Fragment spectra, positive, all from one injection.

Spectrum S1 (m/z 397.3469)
397.3466;37 [C28H45O+ (precursor)]
395.3497;4
395.3272;4
209.0759;5
193.0811;4
179.1806;9
175.1102;8
161.0960;6 [C11H13O+]
151.1483;6 [C11H19+]
147.0818;7
135.0815;5
123.1173;11 [C9H15+]
122.0683;7
121.0650;100 [C8H9O+]
111.1165;6 [C8H15+]
109.0998;8
97.1012;4 [C7H13+]
95.0852;8 [C7H11+]
Annotation: Ion formula probably C28H45O+. This scan alone may not settle the call. (p = 0.82). RT = 12.5 min.
Structure candidates for C28H44O [M+H]+, most likely first: C=C(C)C(C)CCC(C)C1CCC2C3CCC4=CC(=O)CCC4(C)C3CCC12C 0.08 | C=CC(C)CCCC(C)C1CCC2C3CCC4=CC(=O)CCC4(C)C3CCC12C 0.08 | CC(C)C(C)C=CC(C)C1CCC2C3CCC4=CC(=O)CCC4(C)C3CCC12C 0.07 | CC(C)=C(C)CCC(C)C1CCC2C3CCC4=CC(=O)CCC4(C)C3CCC12C 0.04 | Ergosta-4,24(28)-dien-3-one, C=C(CCC(C)C1CCC2C3CCC4=CC(=O)CCC4(C)C3CCC12C)C(C)C 0.03 | other 0.70

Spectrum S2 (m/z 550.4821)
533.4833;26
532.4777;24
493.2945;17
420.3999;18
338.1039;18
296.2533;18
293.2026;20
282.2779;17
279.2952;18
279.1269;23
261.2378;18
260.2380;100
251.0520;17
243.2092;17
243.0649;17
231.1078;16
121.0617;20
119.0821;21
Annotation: Ion formula probably C34H64NO4+. RT = 12.0 min

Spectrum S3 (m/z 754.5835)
751.5307;9
739.5557;14 [C42H77NO9+•]
738.5805;18
737.5752;50
736.5732;100 [C43H78NO8+]
575.5276;42 [C37H69NO3+•]
574.5203;78 [C37H68NO3+]
558.5191;12
557.5126;14
556.5077;43 [C37H66NO2+]
555.1995;9
538.5040;16
376.3166;10
294.2789;8 [C19H36NO+]
280.2632;27 [C18H34NO+]
277.2760;9
276.2704;63
259.2411;9 [C19H31+]
Annotation: Likely formula C43H79NO9 ([M+H]+, ion C43H80NO9+). (p = 0.97). RT = 12.3 min

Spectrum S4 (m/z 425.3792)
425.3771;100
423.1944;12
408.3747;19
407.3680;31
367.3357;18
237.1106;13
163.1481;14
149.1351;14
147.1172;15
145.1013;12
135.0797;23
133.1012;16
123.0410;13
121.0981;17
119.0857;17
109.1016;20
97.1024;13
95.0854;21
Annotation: The ion is C30H49O+. RT = 11.9 min

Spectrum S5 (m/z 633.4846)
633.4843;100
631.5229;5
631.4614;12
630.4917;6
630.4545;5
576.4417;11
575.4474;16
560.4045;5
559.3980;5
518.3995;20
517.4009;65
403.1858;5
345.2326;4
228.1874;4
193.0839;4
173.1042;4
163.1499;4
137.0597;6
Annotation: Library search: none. Tentative formulas, best first: C37H65N2O6+, score 0.13. RT = 12.3 min

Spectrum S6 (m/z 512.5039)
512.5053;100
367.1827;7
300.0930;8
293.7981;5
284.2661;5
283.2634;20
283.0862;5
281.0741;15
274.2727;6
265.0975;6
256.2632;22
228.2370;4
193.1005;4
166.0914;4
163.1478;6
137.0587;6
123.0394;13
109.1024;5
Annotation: Ion formula probably C32H66NO3+. RT = 12.1 min

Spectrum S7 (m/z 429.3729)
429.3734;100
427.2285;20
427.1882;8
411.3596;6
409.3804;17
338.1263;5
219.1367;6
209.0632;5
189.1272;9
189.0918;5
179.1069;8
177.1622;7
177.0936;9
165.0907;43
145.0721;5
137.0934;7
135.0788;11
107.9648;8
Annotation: The ion is C29H49O2+. RT = 12.7 min

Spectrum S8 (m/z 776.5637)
776.5631;100 [C43H79NNaO9+ (precursor)]
773.6001;2
773.5688;2
713.3082;2
712.3056;3
697.2702;2
533.3862;5
463.2018;2
397.2586;4 [C22H37O6+]
396.2516;25
308.2949;2 [C20H38NO+]
234.1115;3 [C13H16NO3+]
185.0389;2
167.0505;2
166.0497;12 [C8H8NO3+]
161.1318;2 [C12H17+]
151.0590;2
150.0545;3 [C8H8NO2+]
Annotation: Tentatively the lipid HexCer 37:3;O3 (C43H79NO9, [M+Na]+). Another ion of the same compound would help confirm this. (p = 0.67). RT = 12.3 min

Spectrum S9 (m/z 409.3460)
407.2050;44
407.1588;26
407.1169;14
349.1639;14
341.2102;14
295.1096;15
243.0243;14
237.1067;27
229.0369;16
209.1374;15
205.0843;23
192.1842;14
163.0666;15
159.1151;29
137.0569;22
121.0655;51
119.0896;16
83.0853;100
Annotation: The ion is C29H45O+. This scan alone may not settle the call. Some main peaks are unassigned, so the spectrum may be mixed. RT = 12.6 min

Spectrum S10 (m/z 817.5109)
817.5073;100 [C46H73O12+ (precursor)]
815.6131;5
815.5191;11
814.6287;5
814.5366;7
814.4515;6
813.6132;9
592.5014;28 [C44H64+•]
591.4974;52 [C37H67O5+]
579.2678;6
457.2149;5
400.1808;5
353.2650;16
233.1174;11 [C14H17O3+]
217.1169;27
209.2237;5
136.0811;5
83.0865;5
Annotation: Ion formula probably C46H73O12+. Another ion of the same compound would help confirm this. (p = 0.50). RT = 12.7 min

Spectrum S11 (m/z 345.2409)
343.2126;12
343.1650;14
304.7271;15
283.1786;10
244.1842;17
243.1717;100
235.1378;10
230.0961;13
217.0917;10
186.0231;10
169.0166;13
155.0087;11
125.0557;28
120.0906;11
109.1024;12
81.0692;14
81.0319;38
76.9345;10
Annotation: Ion formula probably C20H34NaO3+. This scan alone may not settle the call. RT = 12.6 min

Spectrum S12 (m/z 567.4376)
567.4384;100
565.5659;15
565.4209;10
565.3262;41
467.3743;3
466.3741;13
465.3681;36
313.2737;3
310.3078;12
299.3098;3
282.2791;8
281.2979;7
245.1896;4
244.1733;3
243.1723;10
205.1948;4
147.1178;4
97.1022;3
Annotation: Likely formula C35H60O4 ([M+Na]+, ion C35H60NaO4+). RT = 12.6 min

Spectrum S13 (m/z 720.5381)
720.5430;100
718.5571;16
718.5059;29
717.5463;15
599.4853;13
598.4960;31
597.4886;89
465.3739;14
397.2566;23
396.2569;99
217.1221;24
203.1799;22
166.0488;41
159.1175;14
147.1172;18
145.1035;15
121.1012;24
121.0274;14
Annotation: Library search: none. No confident formula. Small ions: 147.1172 C11H15+, 121.1012 C9H13+. RT = 11.9 min

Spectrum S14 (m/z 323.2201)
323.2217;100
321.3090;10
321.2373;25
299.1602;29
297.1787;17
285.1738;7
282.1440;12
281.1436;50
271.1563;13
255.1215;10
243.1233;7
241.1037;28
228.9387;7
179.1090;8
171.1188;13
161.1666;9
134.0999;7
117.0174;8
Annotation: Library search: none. No confident formula. Precursor loses C6H10O5 to 161.1666. RT = 12.6 min

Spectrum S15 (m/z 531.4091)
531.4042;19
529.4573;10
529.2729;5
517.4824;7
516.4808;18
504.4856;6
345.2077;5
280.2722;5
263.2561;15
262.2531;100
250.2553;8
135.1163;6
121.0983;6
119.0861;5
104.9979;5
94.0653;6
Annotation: The ion is C30H59O5S+. This scan alone may not settle the call. Some main peaks are unassigned, so the spectrum may be mixed. RT = 12.6 min

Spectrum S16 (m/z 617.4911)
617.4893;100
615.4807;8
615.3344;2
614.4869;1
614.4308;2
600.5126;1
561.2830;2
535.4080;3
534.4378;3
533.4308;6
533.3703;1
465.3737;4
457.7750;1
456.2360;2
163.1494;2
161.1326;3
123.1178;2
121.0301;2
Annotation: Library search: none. No confident formula. Small ions: 161.1326 C12H17+. RT = 12.0 min

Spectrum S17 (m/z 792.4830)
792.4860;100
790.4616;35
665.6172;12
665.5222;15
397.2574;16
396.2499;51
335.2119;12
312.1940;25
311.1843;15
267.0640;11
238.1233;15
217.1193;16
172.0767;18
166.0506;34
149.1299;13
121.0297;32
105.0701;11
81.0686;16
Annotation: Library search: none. No confident formula. Small ions: 105.0701 C8H9+. RT = 11.9 min

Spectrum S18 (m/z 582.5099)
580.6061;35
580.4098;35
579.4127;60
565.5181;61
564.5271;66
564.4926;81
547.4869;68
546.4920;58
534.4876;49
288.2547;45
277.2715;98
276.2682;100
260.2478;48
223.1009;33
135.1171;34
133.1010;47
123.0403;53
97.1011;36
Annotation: Ion formula probably C35H68NO5+. RT = 12.1 min

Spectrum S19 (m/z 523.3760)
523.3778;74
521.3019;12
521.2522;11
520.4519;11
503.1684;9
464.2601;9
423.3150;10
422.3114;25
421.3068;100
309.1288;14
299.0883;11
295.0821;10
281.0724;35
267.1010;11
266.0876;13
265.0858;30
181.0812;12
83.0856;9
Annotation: Ion formula probably C32H52NaO4+. RT = 12.2 min

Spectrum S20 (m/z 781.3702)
781.3707;100 [C48H54NaO8+ (precursor)]
779.5864;12
778.5755;18
714.3114;15
713.3048;67 [C43H46NaO8+]
712.2993;98 [C43H45NaO8+•]
711.2925;4 [C43H44NaO8+]
699.2739;8
698.2795;19
697.2779;58 [C42H42NaO8+]
696.2999;5
695.2978;10
685.3082;5
671.2559;7
669.2739;7
402.1801;9
388.1689;6
387.1549;5 [C23H24NaO4+]
Annotation: Ion formula probably C48H54NaO8+. Another ion of the same compound would help confirm this. (p = 0.75). RT = 12.6 min

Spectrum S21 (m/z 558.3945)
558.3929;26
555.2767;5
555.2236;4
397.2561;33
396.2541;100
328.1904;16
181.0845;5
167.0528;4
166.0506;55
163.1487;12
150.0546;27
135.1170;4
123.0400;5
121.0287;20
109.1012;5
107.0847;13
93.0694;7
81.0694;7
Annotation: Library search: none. No confident formula. Small ions: 163.1487 C12H19+, 107.0847 C8H11+, 93.0694 C7H9+, 81.0694 C6H9+. RT = 12.3 min

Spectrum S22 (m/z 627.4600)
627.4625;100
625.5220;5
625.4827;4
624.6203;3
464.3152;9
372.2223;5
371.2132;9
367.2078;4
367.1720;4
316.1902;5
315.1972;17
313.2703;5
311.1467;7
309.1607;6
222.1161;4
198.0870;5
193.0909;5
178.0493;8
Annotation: Ion formula probably C37H64NaO6+. This scan alone may not settle the call. RT = 12.6 min

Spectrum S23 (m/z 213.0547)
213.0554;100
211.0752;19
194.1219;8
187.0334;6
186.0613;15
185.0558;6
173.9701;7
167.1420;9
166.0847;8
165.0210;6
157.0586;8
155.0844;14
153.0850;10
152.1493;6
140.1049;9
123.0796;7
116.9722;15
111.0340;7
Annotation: Ion formula probably C13H9O3+. This scan alone may not settle the call. RT = 12.3 min

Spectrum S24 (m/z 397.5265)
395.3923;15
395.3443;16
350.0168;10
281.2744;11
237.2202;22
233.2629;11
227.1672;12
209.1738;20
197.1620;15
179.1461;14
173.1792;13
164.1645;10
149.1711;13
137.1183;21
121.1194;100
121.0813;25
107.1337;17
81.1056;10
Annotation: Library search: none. No confident formula. RT = 12.5 min

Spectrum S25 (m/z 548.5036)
548.5065;72 [C35H66NO3+ (precursor)]
546.4575;5
545.4510;9
545.2374;7
531.5214;7
530.5009;24
519.4971;6
518.4861;6
501.0135;5
359.0740;6
356.2282;5
321.1391;5
294.2863;13
277.2752;17
276.2673;100 [C19H34N+]
272.2557;7
262.2588;5
83.0847;8 [C6H11+]
Annotation: Likely the lipid Cer 35:3;O2 (C35H65NO3, [M+H]+). (p = 0.75). RT = 12.7 min

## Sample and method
Species: Citrus sinensis
Mass spectrometer: maXis 4G
Preparation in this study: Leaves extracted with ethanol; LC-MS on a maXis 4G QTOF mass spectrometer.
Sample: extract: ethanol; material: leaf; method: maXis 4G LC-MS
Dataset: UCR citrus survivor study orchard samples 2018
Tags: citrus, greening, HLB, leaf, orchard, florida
